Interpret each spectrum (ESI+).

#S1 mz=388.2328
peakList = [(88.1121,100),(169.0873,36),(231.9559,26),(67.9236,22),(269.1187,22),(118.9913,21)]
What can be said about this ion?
Best ion formula, uncertain: C19H34NO7+. This ion alone may not settle the call. The spectrum may be mixed. Observed at 2.6 min. CE 30.

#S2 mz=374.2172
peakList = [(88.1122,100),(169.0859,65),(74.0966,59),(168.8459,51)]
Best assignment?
Best ion formula, uncertain: C18H32NO7+. A better scan would help confirm this. (p = 0.74) The spectrum may be mixed. Observed at 2.6 min. CE 30.
Peaks: m/z 169.0859 C9H13O3+ | m/z 88.1122 C5H14N+ | m/z 74.0966 C4H12N+

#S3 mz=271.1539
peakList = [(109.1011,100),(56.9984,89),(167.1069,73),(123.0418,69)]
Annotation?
Best ion formula, uncertain: C14H23O5+. This ion alone may not settle the call. (p = 0.74) The spectrum may be mixed. Observed at 2.6 min. CE 30.
Peaks: m/z 167.1069 C10H15O2+ | m/z 109.1011 C8H13+

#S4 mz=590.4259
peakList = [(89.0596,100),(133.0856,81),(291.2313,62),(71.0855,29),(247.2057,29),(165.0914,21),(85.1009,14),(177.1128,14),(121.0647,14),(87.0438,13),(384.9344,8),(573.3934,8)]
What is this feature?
Tentatively CCCCCCCCCc1ccc(OCCOCCOCCOCCOCCOCCOCCOCCO)cc1 or a related isomer (C31H56O9, [M+NH4]+). Likely class: Phenol ethers. (p = 0.53). Observed at 2.6 min. CE 30.
Ranked candidates for C31H56O9 [M+NH4]+: CCCCCCCCCc1ccc(OCCOCCOCCOCCOCCOCCOCCOCCO)cc1 42% | CCCCCCC(C)(C)c1ccc(OCCOCCOCCOCCOCCOCCOCCOCCO)cc1 7% | CCC(C)CCC(CC)c1ccc(OCCOCCOCCOCCOCCOCCOCCOCCO)cc1 3% | not listed 48%
Peaks: m/z 291.2313 C19H31O2+ | m/z 247.2057 C17H27O+ | m/z 165.0914 C10H13O2+ | m/z 121.0647 C8H9O+ | m/z 87.0438 C4H7O2+ | m/z 85.1009 C6H13+ | m/z 71.0855 C5H11+

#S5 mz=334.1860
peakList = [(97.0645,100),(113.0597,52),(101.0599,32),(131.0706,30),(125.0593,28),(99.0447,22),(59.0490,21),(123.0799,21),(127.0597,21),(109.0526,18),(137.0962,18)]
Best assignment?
Ion formula C15H28NO7+; adduct and structure open. A better scan would help confirm this. (p = 0.95). Observed at 2.6 min. CE 30.
Peaks: m/z 137.0962 C9H13O+ | m/z 131.0706 C6H11O3+ | m/z 125.0593 C7H9O2+ | m/z 123.0799 C8H11O+ | m/z 113.0597 C6H9O2+ | m/z 101.0599 C5H9O2+ | m/z 99.0447 C5H7O2+ | m/z 97.0645 C6H9O+ | m/z 59.0490 C3H7O+

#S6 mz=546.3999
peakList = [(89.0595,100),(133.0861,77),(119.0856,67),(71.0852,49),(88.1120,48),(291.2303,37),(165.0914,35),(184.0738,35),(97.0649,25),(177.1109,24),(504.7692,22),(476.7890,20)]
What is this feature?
By mass alone: 133.0861 C6H13O3+, 119.0856 C9H11+, 97.0649 C6H9O+, 89.0595 C4H9O2+, 88.1120 C5H14N+, 71.0852 C5H11+. Possible markers: 133.0861 (polyethylene glycol unit), 89.0595 (polyethylene glycol unit). No formula scored well. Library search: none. Observed at 2.5 min. CE 30.

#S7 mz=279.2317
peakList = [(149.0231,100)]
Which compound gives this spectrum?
Ion formula C18H31O2+; adduct and structure open. A better scan would help confirm this. Much of the strong signal is not assigned to this ion. The spectrum may be mixed. Observed at 2.5 min. CE 30.

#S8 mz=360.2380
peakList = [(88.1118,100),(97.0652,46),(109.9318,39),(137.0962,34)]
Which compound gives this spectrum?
Best ion formula, uncertain: C18H34NO6+. (p = 0.64) The spectrum may be mixed. Observed at 2.5 min. CE 30.
Peaks: m/z 137.0962 C9H13O+ | m/z 97.0652 C6H9O+ | m/z 88.1118 C5H14N+

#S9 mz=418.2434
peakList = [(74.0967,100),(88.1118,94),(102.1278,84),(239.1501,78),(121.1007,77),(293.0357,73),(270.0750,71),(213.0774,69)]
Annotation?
Best ion formula, uncertain: C20H36NO8+. A better scan would help confirm this. (p = 0.89) The spectrum may be mixed. Observed at 2.5 min. CE 30.
Peaks: m/z 213.0774 C13H11NO2+• | m/z 121.1007 C9H13+ | m/z 102.1278 C6H16N+ | m/z 88.1118 C5H14N+ | m/z 74.0967 C4H12N+

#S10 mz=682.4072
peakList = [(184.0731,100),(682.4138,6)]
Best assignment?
A weak lead: PS 30:4, C36H62NO10P, [M+H-H2O]+. A better scan would help confirm this. (p = 0.67). Observed at 2.5 min. CE 30.
Peaks: m/z 682.4138 precursor | m/z 184.0731 C5H15NO4P+

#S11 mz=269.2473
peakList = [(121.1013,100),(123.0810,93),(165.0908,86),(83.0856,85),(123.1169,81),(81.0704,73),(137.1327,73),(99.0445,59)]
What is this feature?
Best ion formula, uncertain: C17H33O2+. (p = 0.82) The spectrum may be mixed. Observed at 2.6 min. CE 30.
Ranked candidates for C17H32O2 [M+H]+: 9Z-Pentadecenyl acetate, CCCCCC=CCCCCCCCCOC(C)=O 7% | 10Z-Pentadecenyl acetate, CCCCC=CCCCCCCCCCOC(C)=O 4% | omega-Cyclohexylundecanoic acid, O=C(O)CCCCCCCCCCC1CCCCC1 4% | not listed 85%
Peaks: m/z 137.1327 C10H17+ | m/z 123.1169 C9H15+ | m/z 123.0810 C8H11O+ | m/z 121.1013 C9H13+ | m/z 99.0445 C5H7O2+ | m/z 83.0856 C6H11+ | m/z 81.0704 C6H9+

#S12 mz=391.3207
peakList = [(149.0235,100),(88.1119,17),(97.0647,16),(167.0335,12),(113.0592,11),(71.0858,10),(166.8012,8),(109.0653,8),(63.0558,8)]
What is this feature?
Ion C25H43O3+, likely [M+H]+ of C25H42O3; structure open. The spectrum may be mixed. Observed at 2.5 min. CE 30.

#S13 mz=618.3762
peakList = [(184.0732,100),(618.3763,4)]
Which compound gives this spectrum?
Best ion formula, uncertain: C31H57NO9P+. Likely class: Glycerophospholipids. (p = 0.80). Observed at 2.6 min. CE 30.
Peaks: m/z 618.3763 precursor | m/z 184.0732 C5H15NO4P+

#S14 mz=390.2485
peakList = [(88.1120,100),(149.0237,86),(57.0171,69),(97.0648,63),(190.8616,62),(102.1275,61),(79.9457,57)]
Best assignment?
Best ion formula, uncertain: C19H36NO7+. A better scan would help confirm this. (p = 0.83). Observed at 2.5 min. CE 30.
Peaks: m/z 149.0237 C8H5O3+ | m/z 102.1275 C6H16N+ | m/z 97.0648 C6H9O+ | m/z 88.1120 C5H14N+

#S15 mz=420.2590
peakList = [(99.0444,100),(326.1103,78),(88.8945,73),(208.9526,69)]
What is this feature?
Best ion formula, uncertain: C20H38NO8+. A better scan would help confirm this. Much of the strong signal is not assigned to this ion. Observed at 2.5 min. CE 30.

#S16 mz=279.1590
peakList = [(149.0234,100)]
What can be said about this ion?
Tentatively Dibutyl phthalate, CCCCOC(=O)c1ccccc1C(=O)OCCCC or a related isomer (C16H22O4, [M+H]+). Likely class: Benzene and substituted derivatives. (p = 0.55). Observed at 2.6 min. CE 30.
Ranked candidates for C16H22O4 [M+H]+: Dibutyl phthalate, CCCCOC(=O)c1ccccc1C(=O)OCCCC 55% | Diisobutyl phthalate, CC(C)COC(=O)c1ccccc1C(=O)OCC(C)C 11% | not listed 34%
Peaks: m/z 149.0234 C8H5O3+

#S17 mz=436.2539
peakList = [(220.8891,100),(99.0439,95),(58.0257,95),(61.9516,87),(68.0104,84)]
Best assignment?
Best ion formula, uncertain: C20H38NO9+. This ion alone may not settle the call. Much of the strong signal is not assigned to this ion. Observed at 2.5 min. CE 30.

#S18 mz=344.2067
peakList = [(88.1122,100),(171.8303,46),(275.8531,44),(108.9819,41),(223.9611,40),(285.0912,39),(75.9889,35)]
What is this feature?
Best ion formula, uncertain: C17H30NO6+. This ion alone may not settle the call. Much of the strong signal is not assigned to this ion. The spectrum may be mixed. Observed at 2.6 min. CE 30.

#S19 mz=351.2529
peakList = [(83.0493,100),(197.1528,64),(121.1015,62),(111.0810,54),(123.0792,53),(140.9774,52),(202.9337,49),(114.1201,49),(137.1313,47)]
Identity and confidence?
Best ion formula, uncertain: C21H35O4+. (p = 0.64) The spectrum may be mixed. Observed at 2.5 min. CE 30.
Peaks: m/z 197.1528 C12H21O2+ | m/z 137.1313 C10H17+ | m/z 123.0792 C8H11O+ | m/z 121.1015 C9H13+ | m/z 111.0810 C7H11O+ | m/z 83.0493 C5H7O+

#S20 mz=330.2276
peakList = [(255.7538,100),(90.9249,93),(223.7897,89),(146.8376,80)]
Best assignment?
Best ion formula, uncertain: C17H32NO5+. A better scan would help confirm this. Much of the strong signal is not assigned to this ion. The spectrum may be mixed. Observed at 2.5 min. CE 30.

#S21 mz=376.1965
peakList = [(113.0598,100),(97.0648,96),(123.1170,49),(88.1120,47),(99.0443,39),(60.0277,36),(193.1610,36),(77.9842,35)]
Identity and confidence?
Best ion formula, uncertain: C17H30NO8+. (p = 0.57) The spectrum may be mixed. Observed at 2.6 min. CE 30.
Peaks: m/z 123.1170 C9H15+ | m/z 113.0598 C6H9O2+ | m/z 99.0443 C5H7O2+ | m/z 97.0648 C6H9O+ | m/z 88.1120 C5H14N+

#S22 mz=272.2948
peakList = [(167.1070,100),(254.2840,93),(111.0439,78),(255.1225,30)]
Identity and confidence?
Ion C17H38NO+, likely [M+H]+ of C17H37NO; structure open. Much of the strong signal is not assigned to this ion. The spectrum may be mixed. Observed at 2.6 min. CE 30.

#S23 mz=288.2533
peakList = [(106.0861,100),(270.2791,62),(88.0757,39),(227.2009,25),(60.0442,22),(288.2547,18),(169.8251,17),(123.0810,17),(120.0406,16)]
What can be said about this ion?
Likely Lauryl diethanolamide, CCCCCCCCCCCC(=O)N(CCO)CCO or a close isomer (C16H33NO3, [M+H]+). Likely class: Fatty Acyls. (p = 0.73) The spectrum may be mixed. Observed at 2.6 min. CE 30.
Ranked candidates for C16H33NO3 [M+H]+: Lauryl diethanolamide, CCCCCCCCCCCC(=O)N(CCO)CCO 73% | not listed 27%
Peaks: m/z 288.2547 precursor | m/z 227.2009 C14H27O2+ loss of C2H7NO | m/z 123.0810 C8H11O+ | m/z 106.0861 C4H12NO2+ | m/z 88.0757 C4H10NO+ | m/z 60.0442 C2H6NO+

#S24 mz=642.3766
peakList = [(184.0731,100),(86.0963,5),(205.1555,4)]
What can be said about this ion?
Best ion formula, uncertain: C33H57NO9P+. A better scan would help confirm this. (p = 0.71). Observed at 2.5 min. CE 30.
Peaks: m/z 184.0731 C5H15NO4P+ | m/z 86.0963 C5H12N+

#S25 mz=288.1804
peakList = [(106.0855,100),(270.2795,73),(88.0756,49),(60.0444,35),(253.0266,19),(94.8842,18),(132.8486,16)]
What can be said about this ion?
Best ion formula, uncertain: C14H26NO5+. (p = 0.76) The spectrum may be mixed. Observed at 2.5 min. CE 30.
Peaks: m/z 106.0855 C4H12NO2+ | m/z 88.0756 C4H10NO+ | m/z 60.0444 C2H6NO+

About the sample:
Species: Caenorhabditis elegans
Acquired on: Thermo Orbitrap ID-X Tribrid
Medium: NGM plates with OP50, 51 mM NaCl
Genotype: osm-8(dr170) mutant
Material: whole worms (day 1 adults)
Time: day 1 adult
Method: positive mode lipidomics, C18
Run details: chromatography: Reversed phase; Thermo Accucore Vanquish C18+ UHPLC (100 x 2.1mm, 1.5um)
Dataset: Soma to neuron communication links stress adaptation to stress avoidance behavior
